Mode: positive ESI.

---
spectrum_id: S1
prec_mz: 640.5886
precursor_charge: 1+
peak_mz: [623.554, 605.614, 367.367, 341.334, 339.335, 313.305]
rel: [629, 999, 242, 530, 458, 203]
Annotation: Tentative composition C39H78NO5+. Much of the strong signal is not assigned to this ion. Observed at 1466 s.

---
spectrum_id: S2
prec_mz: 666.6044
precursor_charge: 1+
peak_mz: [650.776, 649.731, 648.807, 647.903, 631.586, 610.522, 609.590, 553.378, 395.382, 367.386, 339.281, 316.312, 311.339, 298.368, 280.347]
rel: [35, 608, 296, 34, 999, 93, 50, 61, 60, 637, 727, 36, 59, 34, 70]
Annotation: Tentative composition C41H80NO5+. This scan alone may not settle the call. Much of the strong signal is not assigned to this ion. Observed at 1468 s.

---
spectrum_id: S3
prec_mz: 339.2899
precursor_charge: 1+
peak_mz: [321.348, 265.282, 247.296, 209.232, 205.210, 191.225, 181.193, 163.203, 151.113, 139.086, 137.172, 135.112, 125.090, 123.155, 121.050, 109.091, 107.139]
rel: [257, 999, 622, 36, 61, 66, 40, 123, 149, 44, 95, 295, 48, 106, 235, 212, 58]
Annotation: Composition C21H39O3+; not identified further. This scan alone may not settle the call. Much of the strong signal is not assigned to this ion. Observed at 1470 s.

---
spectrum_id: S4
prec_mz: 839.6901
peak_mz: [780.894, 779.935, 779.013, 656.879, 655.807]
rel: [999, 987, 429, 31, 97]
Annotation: Tentative composition C47H95N2NaO6P+. The selected precursor is its M+2 isotope peak. Observed at 1470 s.

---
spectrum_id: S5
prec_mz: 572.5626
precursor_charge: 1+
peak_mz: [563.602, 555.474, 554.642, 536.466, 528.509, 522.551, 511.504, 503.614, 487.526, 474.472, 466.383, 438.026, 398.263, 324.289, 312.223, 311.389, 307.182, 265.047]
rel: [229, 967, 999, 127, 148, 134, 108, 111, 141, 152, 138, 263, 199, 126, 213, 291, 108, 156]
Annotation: Tentative composition C35H74NO4+. This scan alone may not settle the call. Observed at 1472 s.

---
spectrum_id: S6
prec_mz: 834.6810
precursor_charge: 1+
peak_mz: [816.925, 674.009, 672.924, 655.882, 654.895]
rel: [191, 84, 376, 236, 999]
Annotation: Composition C48H93NNaO8+; not identified further. Another ion of the same compound would help confirm this. Observed at 1474 s.

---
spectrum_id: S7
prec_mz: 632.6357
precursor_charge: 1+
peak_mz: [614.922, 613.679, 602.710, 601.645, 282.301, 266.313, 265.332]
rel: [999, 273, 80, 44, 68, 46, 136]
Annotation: Reads as inorganic or metal-containing ion. (p = 0.65). Observed at 1475 s.

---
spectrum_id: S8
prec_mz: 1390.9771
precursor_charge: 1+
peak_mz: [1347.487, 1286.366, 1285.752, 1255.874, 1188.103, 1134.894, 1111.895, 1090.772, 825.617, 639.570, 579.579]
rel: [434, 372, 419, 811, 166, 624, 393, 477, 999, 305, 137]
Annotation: Tentative composition C75H142NO17P2+. Observed at 1478 s.

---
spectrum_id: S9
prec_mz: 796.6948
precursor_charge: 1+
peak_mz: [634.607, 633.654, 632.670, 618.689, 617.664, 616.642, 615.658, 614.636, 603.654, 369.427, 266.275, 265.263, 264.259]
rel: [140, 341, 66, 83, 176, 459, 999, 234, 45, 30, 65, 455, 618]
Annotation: Tentative composition C48H92NO7+. The selected precursor is its M+2 isotope peak. Observed at 1479 s.

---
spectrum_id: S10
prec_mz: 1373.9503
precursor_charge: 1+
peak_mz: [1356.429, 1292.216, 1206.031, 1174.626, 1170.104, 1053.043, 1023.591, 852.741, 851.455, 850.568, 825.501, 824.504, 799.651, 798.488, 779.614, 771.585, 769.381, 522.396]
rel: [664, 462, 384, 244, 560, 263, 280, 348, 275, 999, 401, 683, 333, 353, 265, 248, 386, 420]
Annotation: Tentative composition C75H139O17P2+. Another ion of the same compound would help confirm this. Observed at 1481 s.

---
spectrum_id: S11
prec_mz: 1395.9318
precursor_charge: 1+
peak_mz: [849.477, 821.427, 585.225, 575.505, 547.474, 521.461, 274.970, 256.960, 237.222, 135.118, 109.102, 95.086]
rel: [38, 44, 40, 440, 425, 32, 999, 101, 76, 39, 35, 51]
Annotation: Ion C75H138NaO17P2+, likely [M+Na]+ of C75H138O17P2; structure open. Class: Glycerophospholipids. (p = 0.81). Observed at 1481 s.
Peak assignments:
95.086: C7H11+
237.222: C16H29O+
256.960: C3H8NaO8P2+
274.970: C3H10NaO9P2+

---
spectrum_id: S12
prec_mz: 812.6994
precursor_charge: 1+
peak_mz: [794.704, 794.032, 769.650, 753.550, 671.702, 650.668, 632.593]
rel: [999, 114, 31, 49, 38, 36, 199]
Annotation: Tentative composition C48H94NO8+. Much of the strong signal is not assigned to this ion. Observed at 1482 s.

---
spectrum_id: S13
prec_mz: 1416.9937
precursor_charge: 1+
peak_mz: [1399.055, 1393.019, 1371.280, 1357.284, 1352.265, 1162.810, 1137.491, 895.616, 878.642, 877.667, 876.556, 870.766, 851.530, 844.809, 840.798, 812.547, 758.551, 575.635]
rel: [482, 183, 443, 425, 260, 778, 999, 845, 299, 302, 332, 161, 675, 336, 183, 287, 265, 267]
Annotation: Tentative composition C77H144NO17P2+. Observed at 1484 s.

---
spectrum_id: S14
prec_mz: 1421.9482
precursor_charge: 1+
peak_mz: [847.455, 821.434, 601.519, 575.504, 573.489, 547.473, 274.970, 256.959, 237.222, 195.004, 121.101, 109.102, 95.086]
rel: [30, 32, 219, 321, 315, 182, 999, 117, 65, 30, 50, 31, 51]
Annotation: A weak lead: CL 68:5, C77H140O17P2, [M+Na]+. Another ion of the same compound would help confirm this. (p = 0.61). Observed at 1484 s.
Peak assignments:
95.086: C7H11+
121.101: C9H13+
237.222: C16H29O+
256.959: C3H8NaO8P2+
274.970: C3H10NaO9P2+

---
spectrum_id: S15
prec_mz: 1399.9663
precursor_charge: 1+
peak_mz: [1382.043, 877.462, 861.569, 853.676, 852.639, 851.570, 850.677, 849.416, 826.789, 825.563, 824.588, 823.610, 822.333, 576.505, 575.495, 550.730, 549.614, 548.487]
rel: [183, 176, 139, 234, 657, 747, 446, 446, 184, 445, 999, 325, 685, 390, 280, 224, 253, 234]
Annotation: Tentative composition C77H141O17P2+. Another ion of the same compound would help confirm this. Much of the strong signal is not assigned to this ion. Observed at 1485 s.

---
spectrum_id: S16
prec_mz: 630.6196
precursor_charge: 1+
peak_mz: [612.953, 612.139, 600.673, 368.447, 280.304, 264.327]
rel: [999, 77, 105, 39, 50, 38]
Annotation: Composition C42H80NO2+; not identified further. This scan alone may not settle the call. Much of the strong signal is not assigned to this ion. Observed at 1486 s.

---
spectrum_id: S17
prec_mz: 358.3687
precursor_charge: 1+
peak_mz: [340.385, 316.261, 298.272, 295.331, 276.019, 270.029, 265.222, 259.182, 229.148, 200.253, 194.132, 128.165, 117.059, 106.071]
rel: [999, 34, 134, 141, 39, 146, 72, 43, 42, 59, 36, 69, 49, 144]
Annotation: Composition C22H48NO2+; not identified further. This scan alone may not settle the call. Observed at 1489 s.

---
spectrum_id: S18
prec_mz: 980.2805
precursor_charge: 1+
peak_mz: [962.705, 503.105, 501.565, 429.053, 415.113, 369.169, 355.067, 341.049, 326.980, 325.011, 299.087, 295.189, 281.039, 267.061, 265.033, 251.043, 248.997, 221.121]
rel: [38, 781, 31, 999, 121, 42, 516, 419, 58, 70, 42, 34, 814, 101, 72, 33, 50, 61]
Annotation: Reads as siloxane background ion. This scan alone may not settle the call. (p = 0.93). Observed at 1490 s.

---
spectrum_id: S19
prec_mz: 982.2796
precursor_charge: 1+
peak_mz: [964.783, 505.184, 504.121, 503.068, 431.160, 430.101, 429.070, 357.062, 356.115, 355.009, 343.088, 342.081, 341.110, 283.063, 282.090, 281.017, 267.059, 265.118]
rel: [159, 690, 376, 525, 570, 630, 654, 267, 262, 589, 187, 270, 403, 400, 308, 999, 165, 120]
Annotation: Reads as siloxane background ion. This scan alone may not settle the call. (p = 0.93). Observed at 1491 s.

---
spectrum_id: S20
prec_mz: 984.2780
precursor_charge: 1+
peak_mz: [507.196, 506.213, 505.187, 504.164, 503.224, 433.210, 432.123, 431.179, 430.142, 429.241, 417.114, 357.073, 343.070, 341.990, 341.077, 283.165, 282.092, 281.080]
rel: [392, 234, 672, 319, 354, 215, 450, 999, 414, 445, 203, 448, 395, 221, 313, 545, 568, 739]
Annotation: Reads as siloxane background ion. This scan alone may not settle the call. (p = 0.93). Observed at 1492 s.

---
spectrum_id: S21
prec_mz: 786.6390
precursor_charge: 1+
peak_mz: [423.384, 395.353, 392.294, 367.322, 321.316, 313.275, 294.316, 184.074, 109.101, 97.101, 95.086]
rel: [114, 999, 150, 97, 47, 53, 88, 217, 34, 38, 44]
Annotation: A weak lead: PE O-40:2, C45H88NO7P, [M+H]+. (p = 0.55). Observed at 1494 s.
Peak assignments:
95.086: C7H11+
184.074: C5H15NO4P+
294.316: C20H40N+
313.275: C19H37O3+
321.316: C22H41O+
367.322: C23H43O3+
392.294: C20H43NO4P+
395.353: C25H47O3+
423.384: C27H51O3+

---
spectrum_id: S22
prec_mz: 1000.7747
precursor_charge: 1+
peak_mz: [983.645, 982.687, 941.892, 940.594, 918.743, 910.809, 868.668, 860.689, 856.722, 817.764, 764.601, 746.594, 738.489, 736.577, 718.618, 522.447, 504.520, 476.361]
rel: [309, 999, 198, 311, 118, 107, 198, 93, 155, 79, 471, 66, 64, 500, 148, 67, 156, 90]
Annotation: Tentative composition C60H107NO8P+. This scan alone may not settle the call. Observed at 1496 s.

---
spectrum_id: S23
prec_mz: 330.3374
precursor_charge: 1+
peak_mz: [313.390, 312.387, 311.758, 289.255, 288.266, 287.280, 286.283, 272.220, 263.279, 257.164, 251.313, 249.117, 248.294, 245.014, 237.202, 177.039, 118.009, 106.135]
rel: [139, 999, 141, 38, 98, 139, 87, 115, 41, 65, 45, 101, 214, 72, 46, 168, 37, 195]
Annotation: Tentative composition C20H44NO2+. Possibly formed in the source. Much of the strong signal is not assigned to this ion. Observed at 1497 s.

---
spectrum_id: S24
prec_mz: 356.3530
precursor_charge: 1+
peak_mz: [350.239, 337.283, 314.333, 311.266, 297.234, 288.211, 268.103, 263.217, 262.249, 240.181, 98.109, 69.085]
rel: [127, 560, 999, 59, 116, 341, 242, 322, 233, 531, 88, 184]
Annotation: Tentative composition C22H46NO2+. Observed at 1498 s.

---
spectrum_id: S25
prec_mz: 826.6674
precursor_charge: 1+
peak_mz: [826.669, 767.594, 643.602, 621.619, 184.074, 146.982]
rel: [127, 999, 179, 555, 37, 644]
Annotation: Ion C46H94NNaO7P+, likely [M+Na]+ of C46H94NO7P; structure open. (p = 0.78). Observed at 1498 s.
Peak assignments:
146.982: C2H5NaO4P+
621.619: C41H81O3+
767.594: C43H85NaO7P+
826.669: C46H94NNaO7P+ (precursor)

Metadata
Species: Homo sapiens
Instrument: LTQ Orbitrap Velos
Material: cells
Time: 48 h
Treatment: viral protein orf9b plasmid
Strain: HEK293T
Project: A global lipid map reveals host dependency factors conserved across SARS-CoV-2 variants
